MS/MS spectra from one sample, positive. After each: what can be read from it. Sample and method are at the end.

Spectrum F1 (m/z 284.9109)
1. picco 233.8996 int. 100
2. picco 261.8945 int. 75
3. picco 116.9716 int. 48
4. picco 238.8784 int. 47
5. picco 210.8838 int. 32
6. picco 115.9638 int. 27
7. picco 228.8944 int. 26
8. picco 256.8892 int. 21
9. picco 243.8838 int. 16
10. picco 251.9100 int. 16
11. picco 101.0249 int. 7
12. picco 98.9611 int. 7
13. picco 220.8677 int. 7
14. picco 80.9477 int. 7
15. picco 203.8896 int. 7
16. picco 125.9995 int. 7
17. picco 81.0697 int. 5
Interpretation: Likely inorganic or metal-containing ion. Confidence 0.80. Eluted at 8.8 min.

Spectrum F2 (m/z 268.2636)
1. picco 227.2561 int. 100
2. picco 69.0696 int. 75 C5H9+
3. picco 83.0852 int. 55 C6H11+
4. picco 71.0853 int. 38 C5H11+
5. picco 67.0541 int. 37 C5H7+
6. picco 57.0698 int. 36 C4H9+
7. picco 60.0442 int. 32 C2H6NO+
8. picco 97.0644 int. 26 C6H9O+
9. picco 97.1011 int. 26 C7H13+
10. picco 107.0854 int. 25 C8H11+
11. picco 70.0733 int. 25
12. picco 119.0852 int. 25 C9H11+
13. picco 110.0474 int. 24
14. picco 91.0540 int. 24 C7H7+
15. picco 84.0884 int. 23
16. picco 95.0855 int. 23 C7H11+
17. picco 168.9734 int. 23
18. picco 146.9385 int. 23
19. picco 242.9406 int. 22
20. picco 112.1195 int. 21
21. picco 81.0642 int. 20
22. picco 59.0459 int. 20
23. picco 82.0855 int. 20
Interpretation: Ion formula probably C17H34NO+. Confidence 0.81. Eluted at 8.8 min.

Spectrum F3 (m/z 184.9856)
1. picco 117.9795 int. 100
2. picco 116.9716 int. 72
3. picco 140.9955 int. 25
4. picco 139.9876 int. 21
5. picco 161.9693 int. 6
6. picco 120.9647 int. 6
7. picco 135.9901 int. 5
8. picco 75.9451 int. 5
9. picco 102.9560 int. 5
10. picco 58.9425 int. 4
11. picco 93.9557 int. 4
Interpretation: Likely inorganic or metal-containing ion. Confidence 0.80. Eluted at 8.8 min.

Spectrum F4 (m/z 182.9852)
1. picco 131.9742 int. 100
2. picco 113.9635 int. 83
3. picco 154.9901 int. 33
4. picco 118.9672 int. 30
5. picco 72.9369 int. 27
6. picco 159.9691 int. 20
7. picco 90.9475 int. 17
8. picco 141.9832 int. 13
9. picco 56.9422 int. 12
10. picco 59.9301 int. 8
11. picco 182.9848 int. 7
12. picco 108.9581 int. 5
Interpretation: Likely inorganic or metal-containing ion. Confidence 0.80. Eluted at 8.9 min.

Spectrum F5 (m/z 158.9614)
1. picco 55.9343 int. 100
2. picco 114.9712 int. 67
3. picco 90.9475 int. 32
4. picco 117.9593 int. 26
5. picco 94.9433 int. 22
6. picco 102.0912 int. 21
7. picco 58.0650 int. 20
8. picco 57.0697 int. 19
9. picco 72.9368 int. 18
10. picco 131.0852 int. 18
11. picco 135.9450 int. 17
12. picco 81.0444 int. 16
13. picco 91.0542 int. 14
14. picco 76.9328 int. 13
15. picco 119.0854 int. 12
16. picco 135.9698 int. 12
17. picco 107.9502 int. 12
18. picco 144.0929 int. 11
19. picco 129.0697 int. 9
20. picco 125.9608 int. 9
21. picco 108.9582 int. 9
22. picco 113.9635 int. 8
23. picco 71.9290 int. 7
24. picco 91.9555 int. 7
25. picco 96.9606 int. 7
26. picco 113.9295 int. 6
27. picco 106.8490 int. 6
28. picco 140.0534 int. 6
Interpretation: Likely inorganic or metal-containing ion. Confidence 0.80. Eluted at 8.9 min.

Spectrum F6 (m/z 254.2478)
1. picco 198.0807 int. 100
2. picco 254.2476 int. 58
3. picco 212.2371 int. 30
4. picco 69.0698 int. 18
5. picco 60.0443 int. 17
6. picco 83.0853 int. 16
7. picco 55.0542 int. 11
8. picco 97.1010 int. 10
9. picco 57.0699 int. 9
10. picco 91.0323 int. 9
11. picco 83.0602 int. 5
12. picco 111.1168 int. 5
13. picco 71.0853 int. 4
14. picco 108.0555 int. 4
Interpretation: Composition C16H32NO+; not identified further. Possibly formed in the source. Eluted at 8.9 min.

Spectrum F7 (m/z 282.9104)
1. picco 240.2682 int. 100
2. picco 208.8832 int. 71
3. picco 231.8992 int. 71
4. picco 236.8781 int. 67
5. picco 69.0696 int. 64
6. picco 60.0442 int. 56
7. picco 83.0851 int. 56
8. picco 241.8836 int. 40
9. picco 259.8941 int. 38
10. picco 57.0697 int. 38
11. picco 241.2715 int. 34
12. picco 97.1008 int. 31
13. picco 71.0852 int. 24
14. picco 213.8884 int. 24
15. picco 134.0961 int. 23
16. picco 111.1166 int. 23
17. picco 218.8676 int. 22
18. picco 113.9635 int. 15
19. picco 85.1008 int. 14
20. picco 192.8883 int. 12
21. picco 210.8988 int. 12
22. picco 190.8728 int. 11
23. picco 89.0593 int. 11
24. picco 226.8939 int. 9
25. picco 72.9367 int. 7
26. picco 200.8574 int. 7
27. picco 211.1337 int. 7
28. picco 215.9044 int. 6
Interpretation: Low-mass fragments fit 71.0852 C5H11+, 69.0696 C5H9+, 60.0442 C2H6NO+, 57.0697 C4H9+. Eluted at 8.9 min.

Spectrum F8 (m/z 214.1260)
1. picco 102.0005 int. 100 C3H4NOS+
2. picco 103.0039 int. 36
3. picco 57.0698 int. 25 C4H9+
4. picco 71.0853 int. 14 C5H11+
5. picco 72.0886 int. 11
6. picco 58.0731 int. 11
7. picco 151.9404 int. 10
8. picco 103.0004 int. 6
9. picco 133.9306 int. 5
10. picco 84.0441 int. 4 C4H6NO+
11. picco 150.9401 int. 4
Interpretation: Tentatively Octhilinone, CCCCCCCCn1sccc1=O or a related isomer (C11H19NOS, [M+H]+). This scan alone may not settle the call. Confidence 0.58. Eluted at 8.9 min.
Ranked candidates for C11H19NOS [M+H]+: Octhilinone, CCCCCCCCn1sccc1=O: 0.22; 2-octoxy-1,3-thiazole, CCCCCCCCOc1nccs1: 0.03; none of these: 0.75

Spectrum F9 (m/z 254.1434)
1. picco 198.0807 int. 100 C7H12N5S+ (piece *Nc1nc(NC2CC2)nc(SC)n1)
2. picco 254.1431 int. 50 precursor
3. picco 212.2372 int. 30
4. picco 69.0697 int. 17 C5H9+
5. picco 60.0443 int. 15
6. picco 83.0853 int. 11 C6H11+
7. picco 55.0541 int. 9 C4H7+
8. picco 57.0698 int. 8 C4H9+ (piece *C(C)(C)C)
9. picco 97.1010 int. 8 C7H13+
10. picco 91.0323 int. 6 C2H7N2S+
11. picco 83.0601 int. 5 C4H7N2+
Interpretation: [M+H]+ of C11H19N5S, probably Irgarol, CSc1nc(NC2CC2)nc(NC(C)(C)C)n1. Class: Triazines. Confidence 0.75. Eluted at 8.9 min.
Ranked candidates for C11H19N5S [M+H]+: Irgarol, CSc1nc(NC2CC2)nc(NC(C)(C)C)n1: 0.75; none of these: 0.25

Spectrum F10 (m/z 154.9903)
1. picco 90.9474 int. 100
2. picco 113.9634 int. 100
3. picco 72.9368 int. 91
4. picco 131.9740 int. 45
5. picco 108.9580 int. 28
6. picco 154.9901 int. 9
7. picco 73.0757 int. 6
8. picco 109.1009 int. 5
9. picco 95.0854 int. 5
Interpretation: Likely inorganic or metal-containing ion. Confidence 0.80. Eluted at 8.9 min.

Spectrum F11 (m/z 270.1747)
1. picco 158.0493 int. 100
2. picco 215.1152 int. 40
3. picco 159.0527 int. 39
4. picco 214.1120 int. 22 C8H16N5S+ (C4H8 lost)
5. picco 159.0467 int. 13
6. picco 72.0441 int. 5
Interpretation: C12H24N5S+; most likely C12H23N5S as [M+H]+. No structure assigned. Class: Triazines. This scan alone may not settle the call. Confidence 0.92. Eluted at 8.9 min.
Ranked candidates for C12H23N5S [M+H]+: CSc1nc(NC(C)(C)C)nc(NC(C)(C)C)n1: 0.41; none of these: 0.59

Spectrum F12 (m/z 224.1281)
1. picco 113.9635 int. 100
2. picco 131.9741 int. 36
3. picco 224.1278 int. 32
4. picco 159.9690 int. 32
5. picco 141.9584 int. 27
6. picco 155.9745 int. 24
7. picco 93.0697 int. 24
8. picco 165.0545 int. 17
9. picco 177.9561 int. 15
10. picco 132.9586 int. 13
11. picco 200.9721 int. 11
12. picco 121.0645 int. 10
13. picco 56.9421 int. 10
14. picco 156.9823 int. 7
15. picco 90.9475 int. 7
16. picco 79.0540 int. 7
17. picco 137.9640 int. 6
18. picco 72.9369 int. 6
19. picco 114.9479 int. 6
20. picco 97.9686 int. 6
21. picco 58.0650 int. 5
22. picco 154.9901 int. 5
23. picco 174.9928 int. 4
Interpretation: Ion formula probably C12H18NO3+. This scan alone may not settle the call. Some main peaks are unassigned, so the spectrum may be mixed. Eluted at 8.9 min.

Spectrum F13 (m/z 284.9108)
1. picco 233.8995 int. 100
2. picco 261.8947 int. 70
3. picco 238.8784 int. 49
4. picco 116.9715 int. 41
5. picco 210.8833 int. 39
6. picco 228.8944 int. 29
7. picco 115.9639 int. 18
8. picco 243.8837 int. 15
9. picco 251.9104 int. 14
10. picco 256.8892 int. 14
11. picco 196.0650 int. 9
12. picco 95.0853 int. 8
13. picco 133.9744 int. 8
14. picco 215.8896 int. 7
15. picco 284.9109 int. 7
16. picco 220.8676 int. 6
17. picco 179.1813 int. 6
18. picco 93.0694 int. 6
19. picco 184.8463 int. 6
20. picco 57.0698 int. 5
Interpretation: Likely inorganic or metal-containing ion. Confidence 0.80. Eluted at 8.9 min.

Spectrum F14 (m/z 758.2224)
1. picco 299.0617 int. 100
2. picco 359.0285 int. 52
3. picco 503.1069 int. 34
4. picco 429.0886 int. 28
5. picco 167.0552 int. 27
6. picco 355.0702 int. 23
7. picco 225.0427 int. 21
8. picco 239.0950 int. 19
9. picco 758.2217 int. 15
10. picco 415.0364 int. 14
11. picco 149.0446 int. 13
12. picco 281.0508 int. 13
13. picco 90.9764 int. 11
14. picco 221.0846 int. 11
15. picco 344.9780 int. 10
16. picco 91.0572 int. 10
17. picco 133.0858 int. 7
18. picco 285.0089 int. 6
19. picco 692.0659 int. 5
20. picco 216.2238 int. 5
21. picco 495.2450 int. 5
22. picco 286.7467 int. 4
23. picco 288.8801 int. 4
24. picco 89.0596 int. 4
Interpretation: Low-mass fragments fit 149.0446 C5H9O5+, 133.0858 C6H13O3+. Eluted at 9.0 min.

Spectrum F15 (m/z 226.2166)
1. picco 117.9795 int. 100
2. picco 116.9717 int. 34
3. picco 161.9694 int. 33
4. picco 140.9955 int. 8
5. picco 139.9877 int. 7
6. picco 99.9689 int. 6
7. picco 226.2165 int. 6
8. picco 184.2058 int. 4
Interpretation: Ion formula probably C14H28NO+. Possibly formed in the source. Some main peaks are unassigned, so the spectrum may be mixed. Eluted at 9.0 min.

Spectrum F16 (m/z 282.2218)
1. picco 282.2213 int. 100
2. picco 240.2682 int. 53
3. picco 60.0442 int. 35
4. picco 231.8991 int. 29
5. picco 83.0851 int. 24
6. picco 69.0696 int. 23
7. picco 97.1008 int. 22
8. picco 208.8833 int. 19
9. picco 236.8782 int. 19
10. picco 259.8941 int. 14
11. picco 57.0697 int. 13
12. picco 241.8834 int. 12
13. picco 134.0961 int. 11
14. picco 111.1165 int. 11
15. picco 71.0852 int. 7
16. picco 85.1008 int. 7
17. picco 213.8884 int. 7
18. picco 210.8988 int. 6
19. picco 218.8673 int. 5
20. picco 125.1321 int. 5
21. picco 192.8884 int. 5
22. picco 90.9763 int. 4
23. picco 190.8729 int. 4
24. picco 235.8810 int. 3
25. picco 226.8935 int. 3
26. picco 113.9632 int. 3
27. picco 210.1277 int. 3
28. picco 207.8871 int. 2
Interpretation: Ion formula probably C20H28N+. The call may need more than this one scan. Eluted at 9.0 min.

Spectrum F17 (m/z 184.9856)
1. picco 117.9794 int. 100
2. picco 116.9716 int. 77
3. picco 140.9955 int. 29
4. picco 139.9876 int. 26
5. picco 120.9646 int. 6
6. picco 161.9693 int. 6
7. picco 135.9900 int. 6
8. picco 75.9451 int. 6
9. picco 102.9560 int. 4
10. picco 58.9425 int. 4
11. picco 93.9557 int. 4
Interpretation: Likely inorganic or metal-containing ion. Confidence 0.80. Eluted at 9.0 min.

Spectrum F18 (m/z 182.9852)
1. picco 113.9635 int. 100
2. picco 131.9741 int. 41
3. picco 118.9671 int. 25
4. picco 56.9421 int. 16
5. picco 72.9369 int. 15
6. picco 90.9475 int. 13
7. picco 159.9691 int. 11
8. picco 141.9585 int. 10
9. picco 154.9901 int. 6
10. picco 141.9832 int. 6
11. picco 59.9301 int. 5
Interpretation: Likely inorganic or metal-containing ion. Confidence 0.80. Eluted at 9.0 min.

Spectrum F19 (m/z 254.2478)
1. picco 198.0805 int. 100
2. picco 254.2475 int. 60 precursor
3. picco 212.2370 int. 32 C14H30N+ (C2H2O lost)
4. picco 69.0696 int. 20 C5H9+
5. picco 83.0852 int. 17 C6H11+
6. picco 60.0442 int. 15 C2H6NO+
7. picco 55.0541 int. 13 C4H7+
8. picco 57.0697 int. 12 C4H9+
9. picco 97.1009 int. 9 C7H13+
10. picco 91.0322 int. 6
11. picco 83.0600 int. 5
12. picco 71.0852 int. 4 C5H11+
13. picco 111.1166 int. 4 C8H15+
Interpretation: Composition C16H32NO+; not identified further. Confidence 0.99. Eluted at 9.0 min.
Ranked candidates: N-(3-hydroxytetradecan-2-yl)acetamide, CCCCCCCCCCCC(O)C(C)NC(C)=O as [M+H-H2O]+: 0.30; N-[(Z)-tetradec-9-enyl]acetamide, CCCCC=CCCCCCCCCNC(C)=O as [M+H]+: 0.09; none of these: 0.61

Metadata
Mass spectrometer: Orbitrap Fusion Lumos
Method: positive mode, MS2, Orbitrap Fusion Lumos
Run type: blank
Dataset: DOM LCMS-Interlab Study 2021 Lab5, version 2
MassIVE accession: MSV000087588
